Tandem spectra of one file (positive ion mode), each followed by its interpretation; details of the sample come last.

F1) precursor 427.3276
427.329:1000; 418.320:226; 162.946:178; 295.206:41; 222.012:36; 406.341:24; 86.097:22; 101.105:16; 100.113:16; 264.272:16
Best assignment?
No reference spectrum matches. No confident formula. By mass alone: 100.113 C6H14N+, 86.097 C5H12N+. RT 517 s.

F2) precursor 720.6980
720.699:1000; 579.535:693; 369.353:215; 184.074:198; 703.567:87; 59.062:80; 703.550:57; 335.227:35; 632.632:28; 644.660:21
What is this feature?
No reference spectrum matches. Ranked ion formulas (unconfirmed): C45H90N3O3+, score 0.36. RT 517 s.

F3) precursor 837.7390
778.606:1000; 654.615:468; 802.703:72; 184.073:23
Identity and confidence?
Best ion formula, uncertain: C51H98NO7+. What was isolated is the M+1 isotope of that ion. RT 539 s.

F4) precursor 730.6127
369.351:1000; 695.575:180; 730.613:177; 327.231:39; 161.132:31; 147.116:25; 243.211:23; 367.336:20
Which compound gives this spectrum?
Likely the lipid CE 22:6;O (C49H76O3, [M+NH4]+). RT 546 s.
Peak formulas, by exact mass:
- 369.351: C27H45+
- 695.575: C49H75O2+ loss of H2O + NH3
- 730.613: C49H80NO3+ (precursor)

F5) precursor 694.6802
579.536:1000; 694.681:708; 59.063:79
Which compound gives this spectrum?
Likely inorganic or metal-containing ion. RT 522 s.

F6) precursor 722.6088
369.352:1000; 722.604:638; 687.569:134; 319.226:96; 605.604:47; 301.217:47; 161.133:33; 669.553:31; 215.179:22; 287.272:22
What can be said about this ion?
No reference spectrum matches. Ranked ion formulas (unconfirmed): C47H80NO4+, score 0.89. Under C47H80NO4+: peaks explained: 687.569 C47H75O3+, 605.604 C44H77+, 369.352 C27H45+, 319.226 C20H31O3+, 301.217 C20H29O2+. RT 510 s.

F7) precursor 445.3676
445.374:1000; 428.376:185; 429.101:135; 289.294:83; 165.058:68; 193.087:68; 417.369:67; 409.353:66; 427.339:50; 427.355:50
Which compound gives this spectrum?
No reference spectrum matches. No confident formula. RT 527 s.

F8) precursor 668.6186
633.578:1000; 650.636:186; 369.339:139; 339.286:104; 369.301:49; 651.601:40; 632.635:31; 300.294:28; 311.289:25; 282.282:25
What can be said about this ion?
Best ion formula, uncertain: C41H82NO5+. This scan alone may not settle the call. RT 515 s.

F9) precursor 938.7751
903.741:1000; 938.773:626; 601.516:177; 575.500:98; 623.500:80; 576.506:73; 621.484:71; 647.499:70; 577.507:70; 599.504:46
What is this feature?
Best ion formula, uncertain: C59H102NO7+. What was isolated is the M+2 isotope of that ion. RT 541 s.

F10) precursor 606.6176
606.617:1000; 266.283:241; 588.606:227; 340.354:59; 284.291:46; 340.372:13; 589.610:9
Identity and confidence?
Best ion formula, uncertain: C40H80NO2+. Another ion of the same compound would help confirm this. RT 515 s.

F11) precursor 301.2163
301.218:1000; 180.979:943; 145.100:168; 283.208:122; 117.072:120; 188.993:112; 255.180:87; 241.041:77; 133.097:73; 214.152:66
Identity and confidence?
Best ion formula, uncertain: C20H29O2+. RT 537 s.

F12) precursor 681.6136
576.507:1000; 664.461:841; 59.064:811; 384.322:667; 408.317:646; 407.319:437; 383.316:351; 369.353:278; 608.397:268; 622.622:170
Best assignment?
Composition C41H81N2O5+; not identified further. Another ion of the same compound would help confirm this. RT 510 s.

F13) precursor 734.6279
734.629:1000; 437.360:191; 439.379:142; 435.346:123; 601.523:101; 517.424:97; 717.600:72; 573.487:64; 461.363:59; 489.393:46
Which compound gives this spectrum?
Composition C45H84NO6+; not identified further. Likely class: Glycerolipids. RT 538 s.
Peak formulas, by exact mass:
- 435.346: C27H47O4+
- 439.379: C27H51O4+
- 461.363: C29H49O4+
- 489.393: C31H53O4+
- 517.424: C33H57O4+
- 573.487: C37H65O4+ loss of C8H19NO2
- 717.600: C45H81O6+ loss of NH3
- 734.629: C45H84NO6+ (precursor)

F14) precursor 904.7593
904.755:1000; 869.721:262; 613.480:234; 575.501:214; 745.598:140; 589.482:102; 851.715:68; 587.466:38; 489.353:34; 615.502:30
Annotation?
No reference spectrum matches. No confident formula. Precursor loses H2O + NH3 to 869.721. RT 511 s.

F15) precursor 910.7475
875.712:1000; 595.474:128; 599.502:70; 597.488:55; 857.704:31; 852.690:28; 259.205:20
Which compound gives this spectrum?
Best ion formula, uncertain: C57H100NO7+. RT 516 s.
Peak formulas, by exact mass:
- 595.474: C39H63O4+
- 597.488: C39H65O4+
- 599.502: C39H67O4+
- 875.712: C57H95O6+ loss of H2O + NH3

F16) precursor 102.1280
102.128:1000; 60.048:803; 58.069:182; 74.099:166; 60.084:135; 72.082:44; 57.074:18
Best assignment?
Best ion formula, uncertain: C6H16N+. Much of the strong signal is not assigned to this ion. RT 509 s.

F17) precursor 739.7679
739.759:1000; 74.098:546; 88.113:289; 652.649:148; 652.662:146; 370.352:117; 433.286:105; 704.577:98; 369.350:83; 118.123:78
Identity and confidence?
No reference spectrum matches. No confident formula. By mass alone: 118.123 C6H16NO+, 88.113 C5H14N+. RT 546 s.

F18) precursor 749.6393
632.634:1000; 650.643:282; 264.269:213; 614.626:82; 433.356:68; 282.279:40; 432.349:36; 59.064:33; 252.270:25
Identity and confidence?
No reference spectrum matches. Ranked ion formulas (unconfirmed): C45H85N2O6+, score 0.29. RT 533 s.

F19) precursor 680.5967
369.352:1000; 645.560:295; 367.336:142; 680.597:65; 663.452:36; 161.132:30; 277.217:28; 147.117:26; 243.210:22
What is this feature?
C45H78NO3+; most likely C45H74O3 as [M+NH4]+. No structure assigned. Likely class: Steroids and steroid derivatives. RT 542 s.
Peak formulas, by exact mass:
- 367.336: C27H43+
- 369.352: C27H45+
- 645.560: C45H73O2+ loss of H2O + NH3
- 680.597: C45H78NO3+ (precursor)

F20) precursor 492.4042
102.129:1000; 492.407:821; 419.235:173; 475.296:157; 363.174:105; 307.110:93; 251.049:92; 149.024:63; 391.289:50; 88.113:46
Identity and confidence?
Best ion formula, uncertain: C30H54NO4+. This spectrum alone may not be enough to confirm it. RT 540 s.
Peak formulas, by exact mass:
- 149.024: C8H5O3+
- 492.407: C30H54NO4+ (precursor)

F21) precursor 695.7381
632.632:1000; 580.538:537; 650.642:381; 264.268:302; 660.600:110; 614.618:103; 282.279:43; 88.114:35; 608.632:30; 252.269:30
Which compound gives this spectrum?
Likely inorganic or metal-containing ion. RT 535 s.

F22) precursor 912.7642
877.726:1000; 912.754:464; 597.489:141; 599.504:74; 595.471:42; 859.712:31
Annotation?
Best ion formula, uncertain: C57H102NO7+. RT 528 s.
Peak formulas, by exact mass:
- 595.471: C39H63O4+
- 597.489: C39H65O4+
- 599.504: C39H67O4+
- 877.726: C57H97O6+ loss of H2O + NH3

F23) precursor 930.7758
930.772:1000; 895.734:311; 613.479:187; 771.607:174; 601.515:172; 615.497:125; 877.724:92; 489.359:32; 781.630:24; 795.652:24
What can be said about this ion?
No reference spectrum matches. No confident formula. RT 513 s.

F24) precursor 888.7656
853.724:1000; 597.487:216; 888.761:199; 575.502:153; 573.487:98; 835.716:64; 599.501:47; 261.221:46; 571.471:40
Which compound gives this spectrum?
Composition C55H102NO7+; not identified further. This scan alone may not settle the call. RT 541 s.

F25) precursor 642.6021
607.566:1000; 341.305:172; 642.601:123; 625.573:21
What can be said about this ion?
Best ion formula, uncertain: C39H80NO5+. RT 532 s.
Peak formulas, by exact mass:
- 341.305: C21H41O3+
- 607.566: C39H75O4+ loss of H2O + NH3
- 642.601: C39H80NO5+ (precursor)

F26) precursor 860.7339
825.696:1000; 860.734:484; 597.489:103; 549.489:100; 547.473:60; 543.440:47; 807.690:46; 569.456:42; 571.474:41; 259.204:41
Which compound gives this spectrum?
C53H98NO7+; most likely C53H94O7 as [M+NH4]+. No structure assigned. RT 523 s.
Peak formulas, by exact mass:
- 543.440: C35H59O4+
- 547.473: C35H63O4+
- 549.489: C35H65O4+
- 571.474: C37H63O4+
- 807.690: C53H91O5+ loss of 2 H2O + NH3
- 825.696: C53H93O6+ loss of H2O + NH3
- 860.734: C53H98NO7+ (precursor)

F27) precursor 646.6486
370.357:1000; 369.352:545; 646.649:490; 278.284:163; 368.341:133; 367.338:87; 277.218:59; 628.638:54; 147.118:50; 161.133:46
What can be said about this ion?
Best ion formula, uncertain: C43H84NO2+. Much of the strong signal is not assigned to this ion. RT 542 s.

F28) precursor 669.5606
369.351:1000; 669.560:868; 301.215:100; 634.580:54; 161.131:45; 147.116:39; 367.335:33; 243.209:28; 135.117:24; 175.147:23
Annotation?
[M+H]+ of C47H72O2; a weak lead is CC(C=CC1=C(C)CCCC1(C)C)=CC=CC(C)=CC(=O)OC1CCC2(C)C(=CCC3C2CCC2(C)C(C(C)CCCC(C)C)CCC32)C1 or something close to it. RT 535 s.
Chance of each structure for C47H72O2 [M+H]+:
- CC(C=CC1=C(C)CCCC1(C)C)=CC=CC(C)=CC(=O)OC1CCC2(C)C(=CCC3C2CCC2(C)C(C(C)CCCC(C)C)CCC32)C1 (0.26)
- CC(C=CC1=C(C)CCCC1(C)C)=CC=CC(C)=CC(=O)OC1CCC2(C)C(=CCC3C4CC(C(C)CCCC(C)C)CC4(C)CCC32)C1 (0.11)
- not listed (0.63)
Peak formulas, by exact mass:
- 301.215: C20H29O2+
- 369.351: C27H45+
- 669.560: C47H73O2+ (precursor)

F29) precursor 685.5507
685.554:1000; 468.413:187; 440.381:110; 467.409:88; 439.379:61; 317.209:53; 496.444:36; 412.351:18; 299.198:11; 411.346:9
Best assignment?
Composition C45H74NaO3+; not identified further. Another ion of the same compound would help confirm this. RT 543 s.

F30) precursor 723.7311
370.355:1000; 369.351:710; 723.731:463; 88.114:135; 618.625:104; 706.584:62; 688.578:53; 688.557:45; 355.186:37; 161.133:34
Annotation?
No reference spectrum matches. Ranked ion formulas (unconfirmed): C46H95N2O3+, score 0.23. RT 523 s.

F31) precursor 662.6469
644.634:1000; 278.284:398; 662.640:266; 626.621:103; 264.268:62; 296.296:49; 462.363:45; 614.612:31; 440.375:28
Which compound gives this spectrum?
A weak lead: Cer 43:2;O2, C43H83NO3, [M+H]+. RT 517 s.
Peak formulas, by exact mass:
- 264.268: C18H34N+
- 278.284: C19H36N+
- 296.296: C19H38NO+
- 644.634: C43H82NO2+ loss of H2O
- 662.640: C43H84NO3+ (precursor)

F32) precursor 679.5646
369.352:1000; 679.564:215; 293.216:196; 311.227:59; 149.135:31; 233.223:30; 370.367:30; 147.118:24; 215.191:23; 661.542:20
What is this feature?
Best ion formula, uncertain: C45H75O4+. This scan alone may not settle the call. RT 519 s.
Peak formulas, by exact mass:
- 369.352: C27H45+
- 679.564: C45H75O4+ (precursor)

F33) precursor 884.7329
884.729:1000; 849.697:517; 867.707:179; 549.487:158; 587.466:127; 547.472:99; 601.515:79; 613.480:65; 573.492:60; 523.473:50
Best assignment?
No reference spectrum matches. No confident formula. Precursor loses NH3 to 867.707, H2O + NH3 to 849.697. RT 530 s.

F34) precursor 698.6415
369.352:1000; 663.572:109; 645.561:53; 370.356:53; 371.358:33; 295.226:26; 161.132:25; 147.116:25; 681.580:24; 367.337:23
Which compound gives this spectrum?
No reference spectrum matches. Ranked ion formulas (unconfirmed): C46H84NO3+, score 0.26. RT 522 s.

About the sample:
Run type: pooled QC
Method: positive mode
Title: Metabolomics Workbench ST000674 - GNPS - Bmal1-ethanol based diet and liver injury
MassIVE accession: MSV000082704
